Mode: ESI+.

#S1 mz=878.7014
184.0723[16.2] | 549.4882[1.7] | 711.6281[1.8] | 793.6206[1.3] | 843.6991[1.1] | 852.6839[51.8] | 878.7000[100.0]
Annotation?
Probably PC O-44:5, C52H96NO7P, as [M+H]+. Eluted at 8.6 min.
Fragment ions: 878.7000: precursor; 852.6839: C50H95NO7P+ loss of C2H2; 184.0723: C5H15NO4P+

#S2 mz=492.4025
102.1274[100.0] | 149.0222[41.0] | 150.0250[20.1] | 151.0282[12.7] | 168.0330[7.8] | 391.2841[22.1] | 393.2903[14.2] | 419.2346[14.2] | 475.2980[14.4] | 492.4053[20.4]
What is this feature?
Ion formula probably C30H54NO4+. Class: Benzene and substituted derivatives. Eluted at 8.6 min.
Fragment ions: 492.4053: precursor; 391.2841: C24H39O4+ loss of C6H15N; 149.0222: C8H5O3+

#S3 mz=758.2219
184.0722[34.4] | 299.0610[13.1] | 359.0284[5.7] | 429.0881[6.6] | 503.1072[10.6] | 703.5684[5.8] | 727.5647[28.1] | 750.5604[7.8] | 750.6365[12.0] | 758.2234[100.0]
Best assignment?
Likely siloxane background ion. A better scan would help confirm this. Eluted at 8.6 min.

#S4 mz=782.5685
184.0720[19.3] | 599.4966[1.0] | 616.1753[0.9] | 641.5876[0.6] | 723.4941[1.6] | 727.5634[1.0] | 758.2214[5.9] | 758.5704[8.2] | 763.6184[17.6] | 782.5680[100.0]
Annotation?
C44H81NO8P+; most likely C44H80NO8P as [M+H]+. No structure assigned. Eluted at 8.6 min.

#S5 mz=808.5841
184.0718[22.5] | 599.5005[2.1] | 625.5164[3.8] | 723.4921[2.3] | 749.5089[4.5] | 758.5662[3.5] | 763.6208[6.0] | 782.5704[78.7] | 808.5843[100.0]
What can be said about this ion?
Ion formula C44H84NNaO8P+; adduct and structure open. Eluted at 8.6 min.

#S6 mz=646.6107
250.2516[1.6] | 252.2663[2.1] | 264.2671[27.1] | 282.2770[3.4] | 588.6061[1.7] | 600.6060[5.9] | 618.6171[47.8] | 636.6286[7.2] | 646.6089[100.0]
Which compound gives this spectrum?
A weak lead: Cer 40:0;O2, C40H81NO3, [M+Na]+. This ion alone may not settle the call. Eluted at 8.7 min.
Fragment ions: 646.6089: precursor; 618.6171: C39H81NNaO2+ loss of CO; 600.6060: C39H79NNaO+ loss of CH2O2; 282.2770: C18H36NO+; 252.2663: C17H34N+

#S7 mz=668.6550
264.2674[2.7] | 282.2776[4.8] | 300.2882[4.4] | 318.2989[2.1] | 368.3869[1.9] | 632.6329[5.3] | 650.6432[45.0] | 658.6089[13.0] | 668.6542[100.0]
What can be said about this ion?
A weak lead: Cer 42:0;O3, C42H85NO4, [M+H]+. Eluted at 8.7 min.
Fragment ions: 668.6542: precursor; 650.6432: C42H84NO3+ loss of H2O; 632.6329: C42H82NO2+ loss of 2 H2O; 368.3869: C24H50NO+; 318.2989: C18H40NO3+; 300.2882: C18H38NO2+; 282.2776: C18H36NO+; 264.2674: C18H34N+

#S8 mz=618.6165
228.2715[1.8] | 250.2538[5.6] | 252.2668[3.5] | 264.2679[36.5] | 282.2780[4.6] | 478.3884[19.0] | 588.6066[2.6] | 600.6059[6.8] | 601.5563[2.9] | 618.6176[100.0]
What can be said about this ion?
Ion formula probably C41H80NO2+. Eluted at 8.7 min.
Fragment ions: 618.6176: precursor; 600.6059: C41H78NO+ loss of H2O; 588.6066: C40H78NO+ loss of CH2O; 282.2780: C18H36NO+; 264.2679: C18H34N+; 252.2668: C17H34N+; 250.2538: C17H32N+

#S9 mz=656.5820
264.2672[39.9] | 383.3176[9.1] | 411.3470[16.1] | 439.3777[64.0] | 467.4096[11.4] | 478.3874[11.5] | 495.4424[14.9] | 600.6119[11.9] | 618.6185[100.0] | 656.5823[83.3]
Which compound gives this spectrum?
Ion formula C39H78NO6+; adduct and structure open. Class: Glycerolipids. Eluted at 8.8 min.
Fragment ions: 656.5823: precursor; 495.4424: C31H59O4+ loss of C8H19NO2; 467.4096: C29H55O4+ loss of C10H23NO2; 439.3777: C27H51O4+; 411.3470: C25H47O4+; 264.2672: C18H34N+

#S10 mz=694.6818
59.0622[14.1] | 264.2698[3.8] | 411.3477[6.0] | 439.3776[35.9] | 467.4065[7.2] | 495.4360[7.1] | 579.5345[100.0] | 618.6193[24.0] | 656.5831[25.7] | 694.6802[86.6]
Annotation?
Likely inorganic or metal-containing ion. A better scan would help confirm this. Eluted at 8.8 min.

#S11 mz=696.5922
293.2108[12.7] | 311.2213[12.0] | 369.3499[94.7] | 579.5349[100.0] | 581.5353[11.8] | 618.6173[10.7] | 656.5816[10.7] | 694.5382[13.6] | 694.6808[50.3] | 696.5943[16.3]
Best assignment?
Ion formula probably C45H78NO4+. Eluted at 8.8 min.
Fragment ions: 696.5943: precursor; 579.5349: C37H71O4+ loss of C8H7N; 369.3499: C27H45+; 311.2213: C18H31O4+; 293.2108: C18H29O3+

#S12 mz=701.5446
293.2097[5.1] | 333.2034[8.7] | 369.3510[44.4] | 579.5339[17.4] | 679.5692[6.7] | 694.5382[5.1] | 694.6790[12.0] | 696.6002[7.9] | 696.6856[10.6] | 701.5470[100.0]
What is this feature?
Ion formula probably C45H74NaO4+. This ion alone may not settle the call. Eluted at 8.8 min.

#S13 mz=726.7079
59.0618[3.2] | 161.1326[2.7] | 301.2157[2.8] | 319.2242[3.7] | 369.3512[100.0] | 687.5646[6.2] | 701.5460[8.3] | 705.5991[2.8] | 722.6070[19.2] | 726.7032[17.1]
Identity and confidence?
Tentatively CCCCCCCCCCCCCCCCCCCCCC(=O)OC1CCC2(C)C(=CCC3C2CCC2(C)C(C(C)CCCC(C)C)CCC32)C1 or a related isomer (C49H88O2, [M+NH4]+). A better scan would help confirm this. Eluted at 8.8 min.
Fragment ions: 726.7032: precursor; 369.3512: C27H45+
Possible structures for C49H88O2 [M+NH4]+ (probability): CCCCCCCCCCCCCCCCCCCCCC(=O)OC1CCC2(C)C(=CCC3C2CCC2(C)C(C(C)CCCC(C)C)CCC32)C1: 0.60; not listed: 0.40

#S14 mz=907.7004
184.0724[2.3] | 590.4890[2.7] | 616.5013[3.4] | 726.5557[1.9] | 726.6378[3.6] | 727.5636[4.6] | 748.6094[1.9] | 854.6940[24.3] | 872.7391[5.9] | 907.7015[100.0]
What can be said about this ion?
Ion formula probably C55H96NaO8+. Eluted at 8.8 min.

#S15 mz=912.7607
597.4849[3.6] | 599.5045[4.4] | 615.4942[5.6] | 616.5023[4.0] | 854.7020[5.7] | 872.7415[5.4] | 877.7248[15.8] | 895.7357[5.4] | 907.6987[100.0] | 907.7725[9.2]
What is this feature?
Ion formula probably C57H102NO7+. A better scan would help confirm this. Eluted at 8.8 min.

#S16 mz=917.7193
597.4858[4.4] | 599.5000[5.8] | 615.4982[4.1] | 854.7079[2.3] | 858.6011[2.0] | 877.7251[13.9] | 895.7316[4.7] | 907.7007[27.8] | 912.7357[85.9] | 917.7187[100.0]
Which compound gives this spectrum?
Ion formula probably C57H98NaO7+. This ion alone may not settle the call. Eluted at 8.8 min.

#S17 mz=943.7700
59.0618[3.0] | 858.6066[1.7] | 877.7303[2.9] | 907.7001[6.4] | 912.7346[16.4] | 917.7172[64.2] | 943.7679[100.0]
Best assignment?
Ion formula probably C57H103N2O8+. This ion alone may not settle the call. Eluted at 8.8 min.

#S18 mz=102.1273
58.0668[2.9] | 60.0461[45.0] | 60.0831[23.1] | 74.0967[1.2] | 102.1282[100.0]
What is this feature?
Ion formula probably C6H16N+. May be an in-source fragment. Eluted at 8.8 min.

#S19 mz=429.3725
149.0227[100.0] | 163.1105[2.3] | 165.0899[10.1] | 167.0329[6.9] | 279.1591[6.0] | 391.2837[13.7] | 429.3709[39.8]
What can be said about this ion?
Ion formula C29H49O2+; adduct and structure open. A better scan would help confirm this. Some main peaks are unassigned, so the spectrum may be mixed. Eluted at 8.8 min.

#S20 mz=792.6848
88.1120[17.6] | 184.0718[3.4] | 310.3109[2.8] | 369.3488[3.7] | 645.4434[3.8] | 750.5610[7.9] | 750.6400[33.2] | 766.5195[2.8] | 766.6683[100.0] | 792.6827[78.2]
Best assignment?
Losses from the precursor: C3H6 to 750.6400. Fragments with one fitting formula: 88.1120 C5H14N+. Eluted at 8.8 min.

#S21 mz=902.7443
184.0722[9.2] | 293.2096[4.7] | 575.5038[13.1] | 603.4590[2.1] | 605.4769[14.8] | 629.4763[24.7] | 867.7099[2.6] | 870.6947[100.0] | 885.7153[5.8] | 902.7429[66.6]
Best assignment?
Ion formula probably C55H100NO8+. A better scan would help confirm this. Eluted at 8.8 min.
Fragment ions: 902.7429: precursor; 885.7153: C55H97O8+ loss of NH3; 870.6947: C54H94O8+•; 629.4763: C39H65O6+; 605.4769: C37H65O6+; 575.5038: C37H67O4+; 293.2096: C18H29O3+

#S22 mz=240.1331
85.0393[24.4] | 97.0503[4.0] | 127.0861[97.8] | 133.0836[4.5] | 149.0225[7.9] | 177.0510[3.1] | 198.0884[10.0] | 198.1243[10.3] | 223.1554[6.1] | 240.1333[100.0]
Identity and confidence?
Ion formula probably C11H18N3O3+. Eluted at 8.8 min.
Fragment ions: 240.1333: precursor; 127.0861: C6H11N2O+ loss of C5H7NO2; 85.0393: C3H5N2O+ loss of C8H13NO2

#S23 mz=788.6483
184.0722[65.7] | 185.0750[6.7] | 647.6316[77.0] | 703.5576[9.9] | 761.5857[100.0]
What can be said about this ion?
Ion formula probably C45H91NO7P+. Eluted at 8.9 min.
Fragment ions: 703.5576: C40H80O7P+ loss of C5H11N; 647.6316: C43H83O3+ loss of C2H8NO4P; 184.0722: C5H15NO4P+

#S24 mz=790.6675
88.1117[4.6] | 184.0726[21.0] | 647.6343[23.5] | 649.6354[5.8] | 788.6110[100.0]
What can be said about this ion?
Ion formula probably C45H93NO7P+. Eluted at 8.9 min.

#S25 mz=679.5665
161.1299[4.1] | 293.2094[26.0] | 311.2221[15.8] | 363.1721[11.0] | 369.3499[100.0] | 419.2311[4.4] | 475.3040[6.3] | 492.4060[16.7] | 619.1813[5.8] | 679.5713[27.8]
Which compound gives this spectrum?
Ion formula probably C45H75O4+. This ion alone may not settle the call. Eluted at 8.9 min.
Fragment ions: 679.5713: precursor; 369.3499: C27H45+; 311.2221: C18H31O4+; 293.2094: C18H29O3+

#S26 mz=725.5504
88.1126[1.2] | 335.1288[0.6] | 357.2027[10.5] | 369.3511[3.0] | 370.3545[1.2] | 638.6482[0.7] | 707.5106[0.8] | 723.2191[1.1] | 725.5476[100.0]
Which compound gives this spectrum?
Tentatively CCCCCC(O)C=CC1C(=O)C=CC1CC=CCCCC(=O)OC1CCC2(C)C(=CCC3C2CCC2(C)C(C(C)CCCC(C)C)CCC32)C1 (C47H74O4, [M+Na]+). Eluted at 8.9 min.
Fragment ions: 725.5476: precursor; 369.3511: C27H45+
Possible structures for C47H74O4 [M+Na]+ (probability): CCCCCC(O)C=CC1C(=O)C=CC1CC=CCCCC(=O)OC1CCC2(C)C(=CCC3C2CCC2(C)C(C(C)CCCC(C)C)CCC32)C1: 0.69; not listed: 0.31

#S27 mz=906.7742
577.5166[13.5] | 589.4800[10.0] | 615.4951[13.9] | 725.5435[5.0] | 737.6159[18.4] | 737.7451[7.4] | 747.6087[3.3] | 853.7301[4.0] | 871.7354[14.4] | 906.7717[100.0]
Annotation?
Ion formula probably C55H104NO8+. Eluted at 8.9 min.
Fragment ions: 906.7717: precursor; 871.7354: C55H99O7+ loss of H2O + NH3; 853.7301: C55H97O6+ loss of 2 H2O + NH3; 747.6087: C46H83O7+ loss of C9H21NO; 737.6159: C44H83NO7+•; 589.4800: C37H65O5+; 577.5166: C37H69O4+

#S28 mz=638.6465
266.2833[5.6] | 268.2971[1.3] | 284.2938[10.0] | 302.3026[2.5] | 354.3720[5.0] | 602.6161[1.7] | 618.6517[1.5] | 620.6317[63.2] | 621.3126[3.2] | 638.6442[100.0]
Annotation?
Probably Cer 41:0;O2, C41H83NO3, as [M+H]+. Eluted at 8.9 min.
Fragment ions: 638.6442: precursor; 620.6317: C41H82NO2+ loss of H2O; 354.3720: C23H48NO+; 284.2938: C18H38NO+; 266.2833: C18H36N+

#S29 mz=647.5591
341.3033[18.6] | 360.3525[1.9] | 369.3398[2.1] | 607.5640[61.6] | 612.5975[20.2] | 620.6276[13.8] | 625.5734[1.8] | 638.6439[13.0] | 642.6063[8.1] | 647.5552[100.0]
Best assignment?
Ion formula probably C39H76NaO5+. Eluted at 8.9 min.
Fragment ions: 647.5552: precursor; 341.3033: C21H41O3+

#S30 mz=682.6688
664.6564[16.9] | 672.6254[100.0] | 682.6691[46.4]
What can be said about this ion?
Ion formula C43H88NO4+; adduct and structure open. Some main peaks are unassigned, so the spectrum may be mixed. Eluted at 8.9 min.

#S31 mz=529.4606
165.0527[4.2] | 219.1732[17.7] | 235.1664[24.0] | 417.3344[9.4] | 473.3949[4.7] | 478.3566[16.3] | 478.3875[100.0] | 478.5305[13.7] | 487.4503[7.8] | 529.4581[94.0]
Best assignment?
Ion formula probably C35H61O3+. A better scan would help confirm this. Some main peaks are unassigned, so the spectrum may be mixed. Eluted at 9.0 min.

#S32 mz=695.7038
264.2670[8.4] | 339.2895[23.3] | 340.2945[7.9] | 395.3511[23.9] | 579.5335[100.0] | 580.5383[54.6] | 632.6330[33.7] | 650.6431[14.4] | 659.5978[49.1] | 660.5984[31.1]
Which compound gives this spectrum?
Ion formula probably C44H91N2O3+. Some main peaks are unassigned, so the spectrum may be mixed. Eluted at 9.0 min.

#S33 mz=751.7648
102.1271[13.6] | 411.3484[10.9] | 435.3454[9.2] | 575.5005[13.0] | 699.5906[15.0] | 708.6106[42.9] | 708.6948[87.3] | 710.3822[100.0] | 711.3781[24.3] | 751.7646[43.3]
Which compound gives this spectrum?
Fragments with one fitting formula: 102.1271 C6H16N+. Eluted at 9.0 min.

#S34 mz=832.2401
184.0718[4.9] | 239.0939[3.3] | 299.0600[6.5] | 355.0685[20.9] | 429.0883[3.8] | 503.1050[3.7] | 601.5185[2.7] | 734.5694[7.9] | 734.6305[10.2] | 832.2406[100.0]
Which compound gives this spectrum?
Likely siloxane background ion. Eluted at 9.1 min.

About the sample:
Species: Mus musculus
Study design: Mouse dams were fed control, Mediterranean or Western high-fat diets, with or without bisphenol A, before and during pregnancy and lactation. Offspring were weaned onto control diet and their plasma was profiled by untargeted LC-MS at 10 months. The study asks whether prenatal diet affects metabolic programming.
Sample: material: plasma; treatment: maternal control diet, no BPA; time: 10 months
Project: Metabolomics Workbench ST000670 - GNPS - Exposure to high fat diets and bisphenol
